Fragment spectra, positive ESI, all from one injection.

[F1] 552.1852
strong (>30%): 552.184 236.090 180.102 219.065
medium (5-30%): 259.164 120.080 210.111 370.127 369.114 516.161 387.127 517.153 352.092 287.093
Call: Precursor loses 2 H2O to 516.161. Low-mass fragments fit 120.080 C8H10N+. Eluted at 3.6 min.

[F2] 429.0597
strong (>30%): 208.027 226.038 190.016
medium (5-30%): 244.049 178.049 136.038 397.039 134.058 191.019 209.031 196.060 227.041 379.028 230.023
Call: Not annotated. Eluted at 1.7 min.

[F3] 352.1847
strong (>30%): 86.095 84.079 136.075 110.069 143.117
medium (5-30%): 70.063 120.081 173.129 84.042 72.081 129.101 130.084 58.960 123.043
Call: Best ion formula, uncertain: C17H26N3O5+. Confidence 0.59. Eluted at 2.4 min.
Chance of each structure for C17H25N3O5 [M+H]+: 23% Gly-Leu-Tyr, CC(C)CC(NC(=O)CN)C(=O)NC(Cc1ccc(O)cc1)C(=O)O; 10% Leu-Gly-Tyr, CC(C)CC(N)C(=O)NCC(=O)NC(Cc1ccc(O)cc1)C(=O)O; 4% Gly-Ile-Tyr, CCC(C)C(NC(=O)CN)C(=O)NC(Cc1ccc(O)cc1)C(=O)O; 63% other
Fragment ions: 143.117 = C7H15N2O+; 136.075 = C8H10NO+; 129.101 = C6H13N2O+; 123.043 = C7H7O2+; 120.081 = C8H10N+; 110.069 = C5H8N3+; 86.095 = C5H12N+; 84.079 = C5H10N+; 72.081 = C4H10N+; 70.063 = C4H8N+

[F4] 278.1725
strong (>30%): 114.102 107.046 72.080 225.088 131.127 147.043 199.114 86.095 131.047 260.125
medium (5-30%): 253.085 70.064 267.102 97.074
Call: Low-mass fragments fit 131.127 C5H15N4+, 86.095 C5H12N+, 72.080 C4H10N+, 70.064 C4H8N+. Eluted at 2.9 min.

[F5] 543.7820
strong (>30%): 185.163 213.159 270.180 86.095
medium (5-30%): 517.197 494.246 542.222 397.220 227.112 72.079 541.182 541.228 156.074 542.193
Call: Low-mass fragments fit 86.095 C5H12N+. Eluted at 3.4 min.

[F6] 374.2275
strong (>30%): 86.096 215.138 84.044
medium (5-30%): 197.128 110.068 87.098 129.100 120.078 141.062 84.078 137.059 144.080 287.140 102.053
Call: Best ion formula, uncertain: C17H32N3O6+. Confidence 0.56. Eluted at 3.1 min.
Chance of each structure for C17H31N3O6 [M+H]+: 15% Ile-Glu-Leu, CCC(C)C(N)C(=O)NC(CCC(=O)O)C(=O)NC(CC(C)C)C(=O)O; 10% Ile-Glu-Ile, CCC(C)C(N)C(=O)NC(CCC(=O)O)C(=O)NC(C(=O)O)C(C)CC; 6% Leu-Glu-Ile, CCC(C)C(NC(=O)C(CCC(=O)O)NC(=O)C(N)CC(C)C)C(=O)O; 5% Leu-Glu-Leu, CC(C)CC(N)C(=O)NC(CCC(=O)O)C(=O)NC(CC(C)C)C(=O)O; 4% Glu-Ile-Leu, CCC(C)C(NC(=O)C(N)CCC(=O)O)C(=O)NC(CC(C)C)C(=O)O; 60% other
Fragment ions: 215.138 = C10H19N2O3+; 197.128 = C10H17N2O2+; 144.080 = C10H10N+; 137.059 = C8H9O2+; 129.100 = C6H13N2O+; 86.096 = C5H12N+; 84.044 = C4H6NO+

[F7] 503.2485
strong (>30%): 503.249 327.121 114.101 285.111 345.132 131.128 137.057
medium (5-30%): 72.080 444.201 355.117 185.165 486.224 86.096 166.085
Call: C25H35N4O7+; most likely C25H34N4O7 as [M+H]+. No structure assigned. Confidence 0.72. Eluted at 3.4 min.
Fragment ions: 503.249 = C25H35N4O7+ (precursor); 444.201 = C24H30NO7+; 355.117 = C23H17NO3+•; 345.132 = C19H21O6+; 327.121 = C19H19O5+; 285.111 = C17H17O4+; 166.085 = C9H12NO2+; 137.057 = C6H7N3O+•; 131.128 = C5H15N4+; 114.101 = C5H12N3+; 86.096 = C5H12N+; 72.080 = C4H10N+

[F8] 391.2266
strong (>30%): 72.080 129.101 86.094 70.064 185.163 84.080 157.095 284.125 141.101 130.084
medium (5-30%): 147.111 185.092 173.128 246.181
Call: Low-mass fragments fit 84.080 C5H10N+, 72.080 C4H10N+, 70.064 C4H8N+. Eluted at 2.4 min.

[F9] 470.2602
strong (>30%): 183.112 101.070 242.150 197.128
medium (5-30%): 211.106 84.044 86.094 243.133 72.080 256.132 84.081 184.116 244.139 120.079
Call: C21H36N5O7+; most likely C21H35N5O7 as [M+H]+. No structure assigned. A better scan would help confirm this. Confidence 0.79. Eluted at 3.3 min.
Chance of each structure for C21H35N5O7 [M+H]+: 6% CC(C)CC(NC(=O)C(CCC(N)=O)NC(=O)C(NC(=O)C1CCC(=O)N1)C(C)C)C(=O)O (in silico); 6% CCC(C)C(NC(=O)C(CCC(N)=O)NC(=O)C(NC(=O)C1CCC(=O)N1)C(C)C)C(=O)O (in silico); 88% other
Fragment ions: 256.132 = C16H18NO2+; 244.139 = C9H18N5O3+; 243.133 = C11H19N2O4+; 211.106 = C10H15N2O3+; 183.112 = C9H15N2O2+; 120.079 = C8H10N+; 101.070 = C4H9N2O+; 84.081 = C5H10N+; 84.044 = C4H6NO+; 72.080 = C4H10N+

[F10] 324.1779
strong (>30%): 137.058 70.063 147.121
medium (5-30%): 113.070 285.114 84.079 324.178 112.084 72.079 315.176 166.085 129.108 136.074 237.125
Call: Best ion formula, uncertain: C17H26NO5+. Eluted at 2.8 min.

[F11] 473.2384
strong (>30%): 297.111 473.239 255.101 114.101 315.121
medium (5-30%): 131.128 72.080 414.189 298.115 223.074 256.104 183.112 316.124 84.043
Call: Candidate ion formulas, none certain: C24H33N4O6+ 0.63. If right, neutral C24H32N4O6, [M+H]+. Assuming C24H33N4O6+: main product ions: 414.189 C23H28NO6+, 315.121 C18H19O5+, 297.111 C18H17O4+, 255.101 C16H15O3+, 223.074 C15H11O2+, 183.112 C9H15N2O2+, 131.128 C5H15N4+, 114.101 C5H12N3+, 84.043 C4H6NO+, 72.080 C4H10N+. Eluted at 3.4 min.

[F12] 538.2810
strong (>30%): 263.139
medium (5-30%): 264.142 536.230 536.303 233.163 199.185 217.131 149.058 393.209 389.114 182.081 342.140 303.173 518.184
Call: No annotation. Eluted at 3.6 min.

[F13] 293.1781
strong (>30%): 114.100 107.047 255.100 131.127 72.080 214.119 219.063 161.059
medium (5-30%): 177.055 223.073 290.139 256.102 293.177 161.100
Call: Low-mass fragments fit 131.127 C5H15N4+, 72.080 C4H10N+. Eluted at 2.9 min.

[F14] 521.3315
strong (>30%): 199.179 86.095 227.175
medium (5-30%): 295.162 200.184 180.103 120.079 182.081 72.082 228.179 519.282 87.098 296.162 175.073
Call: Low-mass fragments fit 120.079 C8H10N+, 86.095 C5H12N+. Eluted at 3.7 min.

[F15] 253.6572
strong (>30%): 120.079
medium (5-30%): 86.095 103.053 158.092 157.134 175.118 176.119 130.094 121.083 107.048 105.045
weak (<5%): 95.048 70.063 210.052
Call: Not annotated. Eluted at 2.7 min.

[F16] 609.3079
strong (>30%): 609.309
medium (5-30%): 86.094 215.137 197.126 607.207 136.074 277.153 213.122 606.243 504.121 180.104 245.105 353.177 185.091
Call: Composition C26H50NaO14+; not identified further. Another ion of the same compound would help confirm this. Eluted at 3.3 min.

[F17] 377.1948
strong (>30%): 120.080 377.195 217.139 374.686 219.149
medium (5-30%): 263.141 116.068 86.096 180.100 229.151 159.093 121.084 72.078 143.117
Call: Low-mass fragments fit 120.080 C8H10N+, 86.096 C5H12N+. Eluted at 3.4 min.

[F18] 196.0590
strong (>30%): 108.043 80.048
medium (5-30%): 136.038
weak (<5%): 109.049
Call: [M+H]+ of C9H9NO4, probably N-Acetyl Mesalazine, CC(=O)Nc1ccc(O)c(C(=O)O)c1. Likely class: Benzene and substituted derivatives. Confidence 0.88. Eluted at 1.7 min.
Chance of each structure for C9H9NO4 [M+H]+: 88% N-Acetyl Mesalazine, CC(=O)Nc1ccc(O)c(C(=O)O)c1; 12% other
Fragment ions: 136.038 = C7H6NO2+; 108.043 = C6H6NO+; 80.048 = C5H6N+

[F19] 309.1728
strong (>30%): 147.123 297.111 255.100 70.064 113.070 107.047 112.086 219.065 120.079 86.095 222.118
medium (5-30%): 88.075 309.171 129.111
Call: Likely metal adduct ion. Confidence 0.55. Eluted at 2.7 min.

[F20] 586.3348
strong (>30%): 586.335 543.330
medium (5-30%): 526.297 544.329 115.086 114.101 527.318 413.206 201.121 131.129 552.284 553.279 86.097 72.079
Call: Low-mass fragments fit 131.129 C5H15N4+, 115.086 C5H11N2O+, 114.101 C5H12N3+, 86.097 C5H12N+. Eluted at 3.2 min.

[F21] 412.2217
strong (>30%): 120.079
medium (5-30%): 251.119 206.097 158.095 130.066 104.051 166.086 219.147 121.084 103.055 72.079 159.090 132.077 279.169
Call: Best ion formula, uncertain: C23H30N3O4+. Confidence 0.59. Eluted at 3.6 min.
Chance of each structure for C23H29N3O4 [M+H]+: 23% Phe-Val-Phe, CC(C)C(NC(=O)C(N)Cc1ccccc1)C(=O)NC(Cc1ccccc1)C(=O)O; 9% Val-Phe-Phe, CC(C)C(N)C(=O)NC(Cc1ccccc1)C(=O)NC(Cc1ccccc1)C(=O)O; 68% other
Fragment ions: 279.169 = C15H23N2O3+; 219.147 = C13H19N2O+; 159.090 = C10H11N2+; 158.095 = C11H12N+; 120.079 = C8H10N+; 72.079 = C4H10N+

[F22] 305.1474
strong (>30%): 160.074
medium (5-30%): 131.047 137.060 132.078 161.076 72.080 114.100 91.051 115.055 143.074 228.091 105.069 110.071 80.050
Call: Low-mass fragments fit 105.069 C8H9+, 72.080 C4H10N+. Eluted at 3.0 min.

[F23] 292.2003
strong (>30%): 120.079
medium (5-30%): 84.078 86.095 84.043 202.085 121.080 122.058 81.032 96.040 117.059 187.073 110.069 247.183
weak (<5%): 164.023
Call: Best ion formula, uncertain: C16H26N3O2+. Confidence 0.56. Eluted at 2.4 min.
Fragment ions: 122.058 = C7H8NO+; 120.079 = C8H10N+; 86.095 = C5H12N+; 84.043 = C4H6NO+

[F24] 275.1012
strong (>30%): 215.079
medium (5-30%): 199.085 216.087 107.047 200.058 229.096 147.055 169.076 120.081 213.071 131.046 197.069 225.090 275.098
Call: Best ion formula, uncertain: C14H15N2O4+. Confidence 0.56. Eluted at 2.8 min.
Fragment ions: 275.098 = C14H15N2O4+ (precursor); 229.096 = C13H13N2O2+; 216.087 = C12H12N2O2+•; 215.079 = C12H11N2O2+; 199.085 = C12H11N2O+; 197.069 = C12H9N2O+; 107.047 = C7H7O+

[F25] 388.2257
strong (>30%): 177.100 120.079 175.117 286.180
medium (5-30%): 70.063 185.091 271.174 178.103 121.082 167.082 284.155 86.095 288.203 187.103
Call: Low-mass fragments fit 120.079 C8H10N+, 86.095 C5H12N+. Eluted at 3.3 min.

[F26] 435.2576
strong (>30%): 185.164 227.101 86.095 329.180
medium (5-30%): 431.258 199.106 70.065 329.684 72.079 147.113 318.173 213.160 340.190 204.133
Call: Low-mass fragments fit 86.095 C5H12N+, 72.079 C4H10N+, 70.065 C4H8N+. Eluted at 2.9 min.

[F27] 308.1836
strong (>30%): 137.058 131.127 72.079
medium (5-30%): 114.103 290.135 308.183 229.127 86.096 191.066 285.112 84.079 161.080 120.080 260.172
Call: Best ion formula, uncertain: C17H26NO4+. Confidence 0.66. Eluted at 3.0 min.
Fragment ions: 308.183 = C17H26NO4+ (precursor); 161.080 = C7H13O4+; 137.058 = C8H9O2+; 120.080 = C8H10N+; 86.096 = C5H12N+; 84.079 = C5H10N+; 72.079 = C4H10N+

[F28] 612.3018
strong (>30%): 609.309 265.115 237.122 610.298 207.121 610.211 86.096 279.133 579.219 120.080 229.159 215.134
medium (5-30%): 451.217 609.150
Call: Low-mass fragments fit 120.080 C8H10N+, 86.096 C5H12N+. Eluted at 3.4 min.

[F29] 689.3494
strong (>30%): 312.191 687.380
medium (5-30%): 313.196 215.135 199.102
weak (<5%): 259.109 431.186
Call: C33H49N6O10+; most likely C33H48N6O10 as [M+H]+. No structure assigned. A better scan would help confirm this. Confidence 0.90. Eluted at 3.3 min.
Chance of each structure for C33H48N6O10 [M+H]+: 17% CC(C)C(NC(=O)C1CCCN1C(=O)C1CCCN1C(=O)C(NC(=O)C(Cc1ccccc1)NC(=O)C(N)CCC(=O)O)C(C)O)C(=O)O (in silico); 83% other
Fragment ions: 259.109 = C19H15O+; 199.102 = C4H15N4O5+

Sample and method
Sample origin: Homo sapiens
Mass spectrometer: maXis
Preparation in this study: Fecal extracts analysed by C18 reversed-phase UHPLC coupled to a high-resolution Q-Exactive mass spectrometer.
Run details: material: feces; clinical group: ulcerative colitis
Dataset: IBD Severity Part 2 Human Samples
Accession: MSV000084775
